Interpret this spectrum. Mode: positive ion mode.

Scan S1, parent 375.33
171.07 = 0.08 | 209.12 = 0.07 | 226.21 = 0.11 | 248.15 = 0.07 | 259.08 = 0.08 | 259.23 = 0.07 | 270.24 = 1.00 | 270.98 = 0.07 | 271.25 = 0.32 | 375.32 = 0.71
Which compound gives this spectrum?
[M+H]+ of C20H42N2O4; a weak lead is CCCCCCCCCCCC(=O)N(CCO)CCN(CCO)CCO or something close to it. This scan alone may not settle the call. (p = 0.64). tR 3.1 min.
Structure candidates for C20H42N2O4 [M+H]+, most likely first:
  CCCCCCCCCCCC(=O)N(CCO)CCN(CCO)CCO: 0.64
  something else: 0.36

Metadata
Sample origin: Cyanobacteria
Acquired on: maXis
Preparation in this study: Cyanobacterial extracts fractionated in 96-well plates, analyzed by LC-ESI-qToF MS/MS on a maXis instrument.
Sample metadata: method: LC-ESI-qToF MS/MS, maXis
Title: Cyanobacteria
Accession: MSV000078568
